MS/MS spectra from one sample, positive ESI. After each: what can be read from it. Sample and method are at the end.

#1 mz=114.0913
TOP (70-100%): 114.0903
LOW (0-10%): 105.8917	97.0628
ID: Ion formula C6H12NO+; adduct and structure open. This scan alone may not settle the call. RT 0.9 min.

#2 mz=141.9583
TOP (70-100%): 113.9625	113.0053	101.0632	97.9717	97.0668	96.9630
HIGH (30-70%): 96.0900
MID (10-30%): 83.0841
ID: Precursor loses CO to 113.9625. RT 0.9 min.

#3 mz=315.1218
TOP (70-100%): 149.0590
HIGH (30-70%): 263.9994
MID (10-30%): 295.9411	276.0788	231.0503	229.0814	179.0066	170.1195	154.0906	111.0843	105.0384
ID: Tentative composition C18H19O5+. Some main peaks are unassigned, so the spectrum may be mixed. RT 1.4 min.

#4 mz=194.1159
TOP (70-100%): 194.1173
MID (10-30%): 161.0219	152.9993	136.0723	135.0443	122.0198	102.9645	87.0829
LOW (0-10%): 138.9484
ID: Tentative composition C11H16NO2+. This scan alone may not settle the call. RT 1.6 min.

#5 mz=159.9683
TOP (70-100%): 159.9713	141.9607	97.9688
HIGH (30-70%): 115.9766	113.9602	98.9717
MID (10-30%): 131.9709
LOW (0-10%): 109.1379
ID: Likely inorganic or metal-containing ion. RT 1.8 min.

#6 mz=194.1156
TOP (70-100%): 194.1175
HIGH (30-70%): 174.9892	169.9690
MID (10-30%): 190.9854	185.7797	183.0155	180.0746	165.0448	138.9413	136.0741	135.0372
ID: Tentative composition C11H16NO2+. This scan alone may not settle the call. Some main peaks are unassigned, so the spectrum may be mixed. RT 1.9 min.

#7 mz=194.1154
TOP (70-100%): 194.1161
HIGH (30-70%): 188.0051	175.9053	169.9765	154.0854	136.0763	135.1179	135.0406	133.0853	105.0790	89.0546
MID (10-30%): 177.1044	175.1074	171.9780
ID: Tentative composition C11H16NO2+. This scan alone may not settle the call. Some main peaks are unassigned, so the spectrum may be mixed. RT 2.0 min.

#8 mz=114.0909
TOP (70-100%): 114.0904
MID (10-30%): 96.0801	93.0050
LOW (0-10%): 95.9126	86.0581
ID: Tentative composition C6H12NO+. This scan alone may not settle the call. RT 2.1 min.

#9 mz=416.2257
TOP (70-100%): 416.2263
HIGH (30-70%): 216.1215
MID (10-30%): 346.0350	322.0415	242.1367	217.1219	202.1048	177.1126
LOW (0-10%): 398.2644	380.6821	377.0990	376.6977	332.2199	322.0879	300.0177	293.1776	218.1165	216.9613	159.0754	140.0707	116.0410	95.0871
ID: By mass alone: 159.0754 C6H11N2O3+, 140.0707 C7H10NO2+. RT 2.7 min.

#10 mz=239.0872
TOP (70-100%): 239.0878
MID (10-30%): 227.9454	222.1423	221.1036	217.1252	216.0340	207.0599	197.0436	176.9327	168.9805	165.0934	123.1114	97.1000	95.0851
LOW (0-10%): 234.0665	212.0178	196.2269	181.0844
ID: Precursor loses CH4O to 207.0599. By mass alone: 97.1000 C7H13+, 95.0851 C7H11+. RT 2.7 min.

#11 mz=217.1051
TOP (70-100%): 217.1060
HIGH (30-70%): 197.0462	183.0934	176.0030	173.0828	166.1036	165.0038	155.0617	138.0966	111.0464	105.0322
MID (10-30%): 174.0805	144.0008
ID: Ion formula C10H17O5+; adduct and structure open. This scan alone may not settle the call. Some main peaks are unassigned, so the spectrum may be mixed. RT 2.8 min.

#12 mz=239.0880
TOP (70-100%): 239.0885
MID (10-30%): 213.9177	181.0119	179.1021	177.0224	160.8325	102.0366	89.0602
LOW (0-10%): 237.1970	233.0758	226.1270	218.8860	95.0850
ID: Ion formula C10H16NaO5+; adduct and structure open. Another ion of the same compound would help confirm this. RT 2.8 min.

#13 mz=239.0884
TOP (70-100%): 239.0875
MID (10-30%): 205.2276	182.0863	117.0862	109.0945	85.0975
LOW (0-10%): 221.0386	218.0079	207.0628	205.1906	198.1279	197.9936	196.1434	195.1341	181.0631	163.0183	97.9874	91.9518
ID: Tentative composition C10H16NaO5+. Another ion of the same compound would help confirm this. RT 2.8 min.

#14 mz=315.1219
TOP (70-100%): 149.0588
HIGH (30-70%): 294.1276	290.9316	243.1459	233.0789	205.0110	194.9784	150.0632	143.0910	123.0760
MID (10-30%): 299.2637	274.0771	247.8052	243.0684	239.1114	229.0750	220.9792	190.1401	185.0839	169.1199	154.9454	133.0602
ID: Tentative composition C18H19O5+. Some main peaks are unassigned, so the spectrum may be mixed. RT 2.9 min.

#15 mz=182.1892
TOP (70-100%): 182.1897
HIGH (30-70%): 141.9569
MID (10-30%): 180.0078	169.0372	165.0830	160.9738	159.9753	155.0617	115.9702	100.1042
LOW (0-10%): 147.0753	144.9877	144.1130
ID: Tentative composition C12H24N+. This scan alone may not settle the call. RT 2.9 min.

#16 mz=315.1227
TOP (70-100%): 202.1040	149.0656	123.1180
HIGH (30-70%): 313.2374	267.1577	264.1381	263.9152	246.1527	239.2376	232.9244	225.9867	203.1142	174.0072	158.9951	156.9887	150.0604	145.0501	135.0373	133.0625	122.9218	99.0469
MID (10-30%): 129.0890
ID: Tentative composition C18H19O5+. This scan alone may not settle the call. Some main peaks are unassigned, so the spectrum may be mixed. RT 3.0 min.

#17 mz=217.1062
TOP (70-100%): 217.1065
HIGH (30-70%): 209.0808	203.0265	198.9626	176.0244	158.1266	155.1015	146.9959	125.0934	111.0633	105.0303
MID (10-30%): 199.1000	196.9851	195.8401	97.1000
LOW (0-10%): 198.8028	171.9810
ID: Tentative composition C9H14N4NaO+. This scan alone may not settle the call. RT 3.1 min.

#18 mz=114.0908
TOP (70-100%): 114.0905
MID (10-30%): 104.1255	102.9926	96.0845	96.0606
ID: Ion formula C6H12NO+; adduct and structure open. RT 3.2 min.

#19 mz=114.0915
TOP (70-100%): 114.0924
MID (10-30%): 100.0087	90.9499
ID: Ion formula C6H12NO+; adduct and structure open. RT 3.2 min.

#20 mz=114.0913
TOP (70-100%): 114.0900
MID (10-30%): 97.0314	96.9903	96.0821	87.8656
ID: Ion formula C6H12NO+; adduct and structure open. This scan alone may not settle the call. RT 3.3 min.

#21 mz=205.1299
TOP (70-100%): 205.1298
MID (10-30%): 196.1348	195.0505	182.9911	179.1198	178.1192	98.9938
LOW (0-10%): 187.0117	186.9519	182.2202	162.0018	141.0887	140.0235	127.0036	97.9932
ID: Ion formula C10H18N2NaO+; adduct and structure open. Another ion of the same compound would help confirm this. RT 3.3 min.

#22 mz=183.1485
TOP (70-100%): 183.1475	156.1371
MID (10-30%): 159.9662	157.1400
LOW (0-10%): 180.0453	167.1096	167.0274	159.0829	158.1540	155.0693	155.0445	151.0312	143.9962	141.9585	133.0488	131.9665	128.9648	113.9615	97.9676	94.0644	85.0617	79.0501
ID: Ion C10H19N2O+, likely [M+H]+ of C10H18N2O; structure open. This scan alone may not settle the call. RT 3.4 min.
Peaks: 94.0644 = C6H8N+ (C4H11NO lost) | 156.1371 = C9H18NO+ (HCN lost) | 183.1475 = C10H19N2O+ (precursor)

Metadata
Source: Homo sapiens
Mass spectrometer: maXis
Study design: Forensic study of skin chemistry from swabs of volunteers' hands (fingers and palm) and of their personal objects such as phones, keys and wallets. Samples come from many healthy volunteers, analysed by LC-MS/MS.
Preparation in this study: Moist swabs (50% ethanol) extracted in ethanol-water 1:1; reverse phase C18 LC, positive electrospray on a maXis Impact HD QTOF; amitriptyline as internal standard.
Material: skin swab, pinky finger
Extract: ethanol-water (1:1)
Method: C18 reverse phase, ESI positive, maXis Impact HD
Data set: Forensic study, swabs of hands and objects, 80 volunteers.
